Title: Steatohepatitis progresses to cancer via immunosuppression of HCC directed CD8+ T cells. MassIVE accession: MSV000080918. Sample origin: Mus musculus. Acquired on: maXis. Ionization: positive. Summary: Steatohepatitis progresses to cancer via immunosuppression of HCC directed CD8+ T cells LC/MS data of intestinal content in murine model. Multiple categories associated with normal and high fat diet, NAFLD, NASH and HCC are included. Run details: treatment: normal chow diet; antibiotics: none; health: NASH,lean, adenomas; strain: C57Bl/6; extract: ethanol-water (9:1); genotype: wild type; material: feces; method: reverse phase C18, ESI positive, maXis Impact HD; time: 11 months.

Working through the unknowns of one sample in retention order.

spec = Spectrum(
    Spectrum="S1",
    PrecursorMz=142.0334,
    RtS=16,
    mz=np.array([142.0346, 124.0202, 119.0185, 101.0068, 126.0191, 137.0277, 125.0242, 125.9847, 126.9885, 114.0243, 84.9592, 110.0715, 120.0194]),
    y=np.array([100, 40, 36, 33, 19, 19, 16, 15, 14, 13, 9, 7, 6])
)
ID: Likely magnesium adduct ion: MgC4H8NO3+. A better scan would help confirm this.

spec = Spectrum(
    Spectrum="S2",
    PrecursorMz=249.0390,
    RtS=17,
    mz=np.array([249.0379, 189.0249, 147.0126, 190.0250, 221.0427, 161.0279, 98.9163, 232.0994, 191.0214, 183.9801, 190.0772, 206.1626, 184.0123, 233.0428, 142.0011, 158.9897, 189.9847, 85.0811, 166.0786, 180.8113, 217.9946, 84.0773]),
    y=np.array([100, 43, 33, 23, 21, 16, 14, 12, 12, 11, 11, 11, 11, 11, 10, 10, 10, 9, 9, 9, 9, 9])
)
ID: Losses from the precursor: CO to 221.0427, CH5N to 217.9946. No formula scored well. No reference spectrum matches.

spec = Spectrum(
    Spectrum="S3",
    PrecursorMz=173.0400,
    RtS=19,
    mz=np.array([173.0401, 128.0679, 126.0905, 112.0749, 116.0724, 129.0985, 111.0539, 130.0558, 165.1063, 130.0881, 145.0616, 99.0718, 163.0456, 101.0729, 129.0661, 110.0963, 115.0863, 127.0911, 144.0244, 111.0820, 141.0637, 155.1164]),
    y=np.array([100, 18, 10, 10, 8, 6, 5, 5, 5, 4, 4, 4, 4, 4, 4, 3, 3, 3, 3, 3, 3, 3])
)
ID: No formula scored well. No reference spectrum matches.

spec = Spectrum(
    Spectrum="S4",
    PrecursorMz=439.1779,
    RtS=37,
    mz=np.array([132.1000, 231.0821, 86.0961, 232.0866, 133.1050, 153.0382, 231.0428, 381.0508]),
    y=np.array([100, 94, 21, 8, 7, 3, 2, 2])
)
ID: Small ions: 86.0961 C5H12N+. Often a marker: 86.0961 (leucine or isoleucine immonium); isomers are possible. Tentative formulas, best first: C23H27N4O3S+ 0.14. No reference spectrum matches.

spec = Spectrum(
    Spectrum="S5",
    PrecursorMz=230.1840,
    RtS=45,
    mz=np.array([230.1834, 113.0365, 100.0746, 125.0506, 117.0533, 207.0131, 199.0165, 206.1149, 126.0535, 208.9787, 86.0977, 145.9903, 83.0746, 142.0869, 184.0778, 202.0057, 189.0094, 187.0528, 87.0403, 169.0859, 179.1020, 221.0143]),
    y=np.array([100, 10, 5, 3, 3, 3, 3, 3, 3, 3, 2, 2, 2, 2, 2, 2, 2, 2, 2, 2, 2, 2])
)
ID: Best ion formula, uncertain: C11H24N3O2+. A better scan would help confirm this.

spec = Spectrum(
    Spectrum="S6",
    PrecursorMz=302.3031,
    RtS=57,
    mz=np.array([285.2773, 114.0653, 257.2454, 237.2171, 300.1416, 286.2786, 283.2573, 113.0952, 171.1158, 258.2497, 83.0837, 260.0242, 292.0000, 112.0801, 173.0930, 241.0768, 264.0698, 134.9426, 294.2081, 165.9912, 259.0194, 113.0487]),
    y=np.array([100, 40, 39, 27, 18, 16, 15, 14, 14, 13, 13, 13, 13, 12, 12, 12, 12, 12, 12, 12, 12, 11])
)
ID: Best ion formula, uncertain: C18H40NO2+. Much of the strong signal is not assigned to this ion.

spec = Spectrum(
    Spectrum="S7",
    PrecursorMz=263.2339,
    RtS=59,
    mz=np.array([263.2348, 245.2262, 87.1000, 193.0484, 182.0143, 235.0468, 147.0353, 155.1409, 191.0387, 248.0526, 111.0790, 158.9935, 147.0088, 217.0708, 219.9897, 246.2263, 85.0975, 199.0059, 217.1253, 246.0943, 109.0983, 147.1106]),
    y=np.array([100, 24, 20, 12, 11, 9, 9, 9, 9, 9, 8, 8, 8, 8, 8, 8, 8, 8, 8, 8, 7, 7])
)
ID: Ion formula C18H31O+; adduct and structure open. May be an in-source fragment.

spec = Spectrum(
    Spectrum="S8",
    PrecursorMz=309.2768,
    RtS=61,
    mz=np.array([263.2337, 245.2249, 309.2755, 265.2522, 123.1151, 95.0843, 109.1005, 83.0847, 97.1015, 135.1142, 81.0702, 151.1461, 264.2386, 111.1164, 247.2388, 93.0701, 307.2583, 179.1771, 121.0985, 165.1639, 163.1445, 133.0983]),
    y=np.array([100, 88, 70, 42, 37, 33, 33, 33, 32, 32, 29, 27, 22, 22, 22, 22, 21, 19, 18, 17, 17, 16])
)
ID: Ion formula C20H37O2+; adduct and structure open. Likely class: Fatty Acyls. A better scan would help confirm this.
Peak formulas, by exact mass: 81.0702: C6H9+; 83.0847: C6H11+; 93.0701: C7H9+; 95.0843: C7H11+; 97.1015: C7H13+; 109.1005: C8H13+; 111.1164: C8H15+; 121.0985: C9H13+; 123.1151: C9H15+; 135.1142: C10H15+; 151.1461: C11H19+; 165.1639: C12H21+; 179.1771: C13H23+; 245.2249: C18H29+ (loss of C2H8O2); 247.2388: C18H31+ (loss of C2H6O2); 263.2337: C18H31O+ (loss of C2H6O); 265.2522: C18H33O+ (loss of C2H4O); 309.2755: C20H37O2+ (precursor)

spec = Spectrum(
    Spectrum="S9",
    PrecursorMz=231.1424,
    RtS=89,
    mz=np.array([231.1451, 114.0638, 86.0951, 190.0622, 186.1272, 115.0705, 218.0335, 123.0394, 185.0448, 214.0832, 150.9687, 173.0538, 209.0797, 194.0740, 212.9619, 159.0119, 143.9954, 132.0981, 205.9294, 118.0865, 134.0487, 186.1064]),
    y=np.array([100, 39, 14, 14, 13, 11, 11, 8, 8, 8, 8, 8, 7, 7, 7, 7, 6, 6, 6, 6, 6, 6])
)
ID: Small ions: 118.0865 C5H12NO2+, 114.0638 C4H8N3O+, 86.0951 C5H12N+. Often a marker: 86.0951 (leucine or isoleucine immonium); isomers are possible. No formula scored well. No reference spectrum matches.

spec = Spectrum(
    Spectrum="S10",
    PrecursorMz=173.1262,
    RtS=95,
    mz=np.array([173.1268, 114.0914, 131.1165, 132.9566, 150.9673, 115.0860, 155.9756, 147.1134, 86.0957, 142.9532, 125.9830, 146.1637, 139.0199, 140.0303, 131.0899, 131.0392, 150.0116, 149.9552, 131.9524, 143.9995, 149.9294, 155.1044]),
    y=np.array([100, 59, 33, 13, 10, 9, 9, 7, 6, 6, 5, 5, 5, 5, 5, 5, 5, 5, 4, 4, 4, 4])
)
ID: Likely formula C8H16N2O2 ([M+H]+, ion C8H17N2O2+). A better scan would help confirm this.
Possible structures for C8H16N2O2 [M+H]+ (probability): N-(4-acetamidobutyl)acetamide, CC(=O)NCCCCNC(C)=O (0.11); other (0.89)
Peak formulas, by exact mass: 86.0957: C5H12N+ (loss of C3H5NO2); 114.0914: C6H12NO+ (loss of C2H5NO); 115.0860: C5H11N2O+ (loss of C3H6O); 131.1165: C6H15N2O+ (loss of C2H2O); 173.1268: C8H17N2O2+ (precursor)

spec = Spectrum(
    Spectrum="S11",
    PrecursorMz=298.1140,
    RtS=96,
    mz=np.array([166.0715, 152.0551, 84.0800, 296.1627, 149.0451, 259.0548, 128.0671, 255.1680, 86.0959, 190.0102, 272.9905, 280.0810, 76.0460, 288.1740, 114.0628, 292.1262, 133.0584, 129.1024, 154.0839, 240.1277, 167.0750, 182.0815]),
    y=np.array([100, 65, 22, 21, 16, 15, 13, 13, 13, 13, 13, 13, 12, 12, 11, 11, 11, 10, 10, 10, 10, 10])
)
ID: Losses from the precursor: C5H8O4 to 166.0715, C6H10O4 to 152.0551. Small ions: 129.1024 C6H13N2O+, 86.0959 C5H12N+, 84.0800 C5H10N+. Often a marker: 84.0800 (lysine or pipecolate immonium); isomers are possible. Tentative formulas, best first: C11H16N5O5+ 0.14. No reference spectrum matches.

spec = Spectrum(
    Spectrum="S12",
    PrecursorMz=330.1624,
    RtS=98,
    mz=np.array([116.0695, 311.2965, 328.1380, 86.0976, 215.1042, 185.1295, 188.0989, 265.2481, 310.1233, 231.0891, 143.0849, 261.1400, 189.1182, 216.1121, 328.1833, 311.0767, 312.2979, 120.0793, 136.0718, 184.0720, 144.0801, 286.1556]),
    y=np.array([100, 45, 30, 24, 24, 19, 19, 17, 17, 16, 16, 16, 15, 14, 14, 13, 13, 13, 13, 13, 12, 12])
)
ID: Best ion formula, uncertain: C14H24N3O6+. A better scan would help confirm this.
Possible structures (probability): Asp-Pro-Val, CC(C)C(NC(=O)C1CCCN1C(=O)C(N)CC(=O)O)C(=O)O as [M+H]+ (0.22); CCCC(NC(=O)C1CCCN1C(=O)C(N)CC(=O)O)C(=O)O as [M+H]+ (in silico) (0.03); CC(C)C(NC(=O)C(CO)NC(=O)CCCC(N)C(=O)O)C(=O)O as [M+H-H2O]+ (0.03); other (0.72)
Peak formulas, by exact mass: 116.0695: C5H10NO2+; 120.0793: C8H10N+; 143.0849: C11H11+; 144.0801: C10H10N+; 216.1121: C12H14N3O+; 261.1400: C11H21N2O5+ (loss of C3H3NO)

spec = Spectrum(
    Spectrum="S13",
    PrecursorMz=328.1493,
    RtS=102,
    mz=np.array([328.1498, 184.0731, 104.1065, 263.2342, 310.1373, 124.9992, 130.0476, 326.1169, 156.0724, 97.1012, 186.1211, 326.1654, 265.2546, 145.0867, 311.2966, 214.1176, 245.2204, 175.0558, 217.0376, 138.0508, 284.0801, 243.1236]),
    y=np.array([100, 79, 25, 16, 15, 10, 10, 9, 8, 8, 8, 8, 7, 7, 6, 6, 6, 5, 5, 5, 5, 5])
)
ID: A weak lead: LPC 4:0, C12H26NO7P, [M+H]+. A better scan would help confirm this.
Peak formulas, by exact mass: 97.1012: C7H13+; 104.1065: C5H14NO+; 124.9992: C2H6O4P+; 130.0476: C5H8NO3+; 184.0731: C5H15NO4P+; 214.1176: C7H21NO4P+; 310.1373: C12H25NO6P+ (loss of H2O); 328.1498: C12H27NO7P+ (precursor)

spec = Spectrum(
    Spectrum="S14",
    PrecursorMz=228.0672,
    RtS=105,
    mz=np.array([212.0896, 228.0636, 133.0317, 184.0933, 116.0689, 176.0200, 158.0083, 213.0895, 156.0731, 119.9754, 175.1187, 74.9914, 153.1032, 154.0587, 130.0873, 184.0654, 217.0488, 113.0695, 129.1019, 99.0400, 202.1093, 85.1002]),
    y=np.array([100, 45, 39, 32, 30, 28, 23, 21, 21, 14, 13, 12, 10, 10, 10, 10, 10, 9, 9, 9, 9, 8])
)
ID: Small ions: 116.0689 C5H10NO2+, 85.1002 C6H13+. No formula scored well. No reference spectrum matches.

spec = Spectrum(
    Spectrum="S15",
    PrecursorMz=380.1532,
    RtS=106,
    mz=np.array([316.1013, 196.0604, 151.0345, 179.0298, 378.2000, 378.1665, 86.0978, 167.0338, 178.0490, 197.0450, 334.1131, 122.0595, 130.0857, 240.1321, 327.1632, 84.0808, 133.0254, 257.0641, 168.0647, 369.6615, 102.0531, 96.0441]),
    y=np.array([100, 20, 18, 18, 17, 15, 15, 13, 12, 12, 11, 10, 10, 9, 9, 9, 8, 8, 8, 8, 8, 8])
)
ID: Small ions: 102.0531 C4H8NO2+, 84.0808 C5H10N+. No formula scored well. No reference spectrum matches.

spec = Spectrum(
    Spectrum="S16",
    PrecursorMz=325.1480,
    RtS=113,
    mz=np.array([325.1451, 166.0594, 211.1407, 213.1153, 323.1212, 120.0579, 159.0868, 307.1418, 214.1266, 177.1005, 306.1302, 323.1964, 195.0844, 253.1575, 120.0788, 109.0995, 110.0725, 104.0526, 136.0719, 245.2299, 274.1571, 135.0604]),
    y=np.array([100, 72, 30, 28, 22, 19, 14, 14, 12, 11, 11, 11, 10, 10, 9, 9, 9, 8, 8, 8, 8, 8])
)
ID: No formula scored well. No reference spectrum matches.

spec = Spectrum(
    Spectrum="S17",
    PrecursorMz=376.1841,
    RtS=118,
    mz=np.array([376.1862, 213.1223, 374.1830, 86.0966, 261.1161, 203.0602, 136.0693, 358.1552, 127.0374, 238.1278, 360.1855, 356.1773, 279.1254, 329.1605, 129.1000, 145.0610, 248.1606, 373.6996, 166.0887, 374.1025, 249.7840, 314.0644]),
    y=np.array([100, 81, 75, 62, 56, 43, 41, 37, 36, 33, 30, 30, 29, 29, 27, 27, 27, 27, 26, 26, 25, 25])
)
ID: Ion formula C19H26N3O5+; adduct and structure open. A better scan would help confirm this.

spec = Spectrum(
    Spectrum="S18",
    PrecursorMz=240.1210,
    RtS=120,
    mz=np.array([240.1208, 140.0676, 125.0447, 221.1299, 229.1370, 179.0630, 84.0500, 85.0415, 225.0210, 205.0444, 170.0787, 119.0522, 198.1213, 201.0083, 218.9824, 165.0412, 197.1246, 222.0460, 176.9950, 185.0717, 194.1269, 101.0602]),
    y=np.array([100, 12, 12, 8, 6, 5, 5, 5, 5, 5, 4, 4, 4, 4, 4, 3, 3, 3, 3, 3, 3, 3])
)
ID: Ion formula C12H18NO4+; adduct and structure open. A better scan would help confirm this.

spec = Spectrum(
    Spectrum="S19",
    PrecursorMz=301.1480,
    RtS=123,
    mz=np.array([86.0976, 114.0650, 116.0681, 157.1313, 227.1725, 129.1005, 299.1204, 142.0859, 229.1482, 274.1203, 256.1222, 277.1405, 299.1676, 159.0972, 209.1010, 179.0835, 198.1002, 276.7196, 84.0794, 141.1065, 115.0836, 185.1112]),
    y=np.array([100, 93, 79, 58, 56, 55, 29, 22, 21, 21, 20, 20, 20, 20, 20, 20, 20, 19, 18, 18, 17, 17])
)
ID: Small ions: 116.0681 C5H10NO2+, 84.0794 C5H10N+. Often a marker: 84.0794 (lysine or pipecolate immonium); isomers are possible. No formula scored well. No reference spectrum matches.

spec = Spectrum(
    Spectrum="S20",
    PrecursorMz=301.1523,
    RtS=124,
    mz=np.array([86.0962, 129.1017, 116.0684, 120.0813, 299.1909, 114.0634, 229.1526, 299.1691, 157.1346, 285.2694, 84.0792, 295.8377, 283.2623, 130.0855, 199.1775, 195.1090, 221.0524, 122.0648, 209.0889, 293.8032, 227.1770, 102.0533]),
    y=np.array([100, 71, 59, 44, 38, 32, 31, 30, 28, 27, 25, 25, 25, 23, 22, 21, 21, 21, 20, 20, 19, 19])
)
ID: Best ion formula, uncertain: C15H22N2NaO3+. Another ion of the same compound would help confirm this.
Peak formulas, by exact mass: 84.0792: C5H10N+; 86.0962: C5H12N+; 102.0533: C4H8NO2+; 116.0684: C5H10NO2+; 120.0813: C8H10N+; 129.1017: C6H13N2O+; 130.0855: C6H12NO2+; 195.1090: C8H16N2NaO2+

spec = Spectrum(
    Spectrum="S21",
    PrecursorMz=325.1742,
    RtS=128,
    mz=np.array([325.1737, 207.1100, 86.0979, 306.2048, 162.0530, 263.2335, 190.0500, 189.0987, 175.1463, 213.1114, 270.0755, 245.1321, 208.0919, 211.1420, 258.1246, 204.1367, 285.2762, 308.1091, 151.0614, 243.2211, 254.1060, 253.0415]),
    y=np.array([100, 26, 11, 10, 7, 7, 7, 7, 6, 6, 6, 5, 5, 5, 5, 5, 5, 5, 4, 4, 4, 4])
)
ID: Best ion formula, uncertain: C16H25N2O5+. A better scan would help confirm this.

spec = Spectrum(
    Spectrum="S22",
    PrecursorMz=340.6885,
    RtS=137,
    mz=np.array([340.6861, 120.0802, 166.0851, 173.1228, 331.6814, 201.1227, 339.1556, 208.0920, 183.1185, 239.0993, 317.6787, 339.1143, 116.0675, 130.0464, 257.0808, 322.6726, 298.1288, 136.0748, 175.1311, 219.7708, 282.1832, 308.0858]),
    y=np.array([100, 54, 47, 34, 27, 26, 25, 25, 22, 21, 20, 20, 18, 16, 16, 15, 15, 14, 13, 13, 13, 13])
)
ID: Small ions: 120.0802 C8H10N+. Often a marker: 120.0802 (phenylalanine immonium); isomers are possible. No formula scored well. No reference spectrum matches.
